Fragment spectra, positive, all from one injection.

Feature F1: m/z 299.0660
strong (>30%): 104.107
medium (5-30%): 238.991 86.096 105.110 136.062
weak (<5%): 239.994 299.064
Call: Small ions: 136.062 C5H6N5+, 86.096 C5H12N+. RT 0.2 min.

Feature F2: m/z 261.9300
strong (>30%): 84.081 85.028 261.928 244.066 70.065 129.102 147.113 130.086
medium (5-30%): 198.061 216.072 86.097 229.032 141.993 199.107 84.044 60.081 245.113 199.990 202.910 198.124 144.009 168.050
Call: Small ions: 60.081 C3H10N+. RT 0.2 min.

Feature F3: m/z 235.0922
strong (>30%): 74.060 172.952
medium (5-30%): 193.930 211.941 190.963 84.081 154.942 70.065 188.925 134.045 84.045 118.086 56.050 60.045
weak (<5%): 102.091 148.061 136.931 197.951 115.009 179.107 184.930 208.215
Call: C8H15N2O6+; most likely C8H14N2O6 as [M+H]+. No structure assigned. Much of the strong signal is not assigned to this ion. RT 0.4 min.

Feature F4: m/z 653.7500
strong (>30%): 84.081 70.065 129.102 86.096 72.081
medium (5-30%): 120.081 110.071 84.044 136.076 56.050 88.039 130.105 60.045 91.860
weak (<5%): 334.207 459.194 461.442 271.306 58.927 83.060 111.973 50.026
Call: Small ions: 136.076 C8H10NO+, 129.102 C6H13N2O+, 120.081 C8H10N+, 110.071 C5H8N3+, 88.039 C3H6NO2+, 86.096 C5H12N+, 84.081 C5H10N+, 84.044 C4H6NO+, 72.081 C4H10N+, 70.065 C4H8N+, 60.045 C2H6NO+, 56.050 C3H6N+. RT 3.4 min.

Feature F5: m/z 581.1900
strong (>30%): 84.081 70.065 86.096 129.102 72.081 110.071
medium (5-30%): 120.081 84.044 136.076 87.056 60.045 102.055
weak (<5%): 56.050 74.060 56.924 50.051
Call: Small ions: 136.076 C8H10NO+, 129.102 C6H13N2O+, 120.081 C8H10N+, 110.071 C5H8N3+, 102.055 C4H8NO2+, 87.056 C3H7N2O+, 86.096 C5H12N+, 84.081 C5H10N+, 84.044 C4H6NO+, 72.081 C4H10N+, 70.065 C4H8N+, 60.045 C2H6NO+. RT 3.5 min.

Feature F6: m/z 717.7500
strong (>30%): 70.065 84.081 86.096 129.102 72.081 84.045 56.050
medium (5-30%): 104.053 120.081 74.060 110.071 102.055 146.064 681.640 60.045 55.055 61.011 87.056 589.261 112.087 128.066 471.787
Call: Small ions: 129.102 C6H13N2O+, 120.081 C8H10N+, 112.087 C5H10N3+, 110.071 C5H8N3+, 102.055 C4H8NO2+, 87.056 C3H7N2O+, 86.096 C5H12N+, 84.081 C5H10N+, 84.045 C4H6NO+, 74.060 C3H8NO+, 72.081 C4H10N+, 70.065 C4H8N+, 60.045 C2H6NO+, 56.050 C3H6N+, 55.055 C4H7+. RT 3.6 min.

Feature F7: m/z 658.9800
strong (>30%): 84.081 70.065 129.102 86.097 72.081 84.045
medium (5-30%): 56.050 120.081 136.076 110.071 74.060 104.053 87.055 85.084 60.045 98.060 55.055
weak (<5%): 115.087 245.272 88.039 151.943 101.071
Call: Small ions: 136.076 C8H10NO+, 129.102 C6H13N2O+, 120.081 C8H10N+, 110.071 C5H8N3+, 98.060 C5H8NO+, 87.055 C3H7N2O+, 86.097 C5H12N+, 84.081 C5H10N+, 84.045 C4H6NO+, 74.060 C3H8NO+, 72.081 C4H10N+, 70.065 C4H8N+, 60.045 C2H6NO+, 56.050 C3H6N+, 55.055 C4H7+. RT 3.7 min.

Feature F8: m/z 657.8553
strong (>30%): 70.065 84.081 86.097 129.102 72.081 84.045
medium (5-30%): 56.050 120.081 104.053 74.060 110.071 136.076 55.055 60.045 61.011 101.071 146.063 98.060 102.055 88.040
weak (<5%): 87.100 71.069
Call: Small ions: 136.076 C8H10NO+, 129.102 C6H13N2O+, 120.081 C8H10N+, 110.071 C5H8N3+, 102.055 C4H8NO2+, 101.071 C4H9N2O+, 98.060 C5H8NO+, 88.040 C3H6NO2+, 86.097 C5H12N+, 84.081 C5H10N+, 84.045 C4H6NO+, 74.060 C3H8NO+, 72.081 C4H10N+, 70.065 C4H8N+, 60.045 C2H6NO+, 56.050 C3H6N+, 55.055 C4H7+. RT 3.8 min.

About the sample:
Organism: Mus musculus
MS platform: Q Exactive
Sample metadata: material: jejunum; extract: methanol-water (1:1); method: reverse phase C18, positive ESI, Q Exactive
Data set: ABX 3D Mouse Plates 1-16
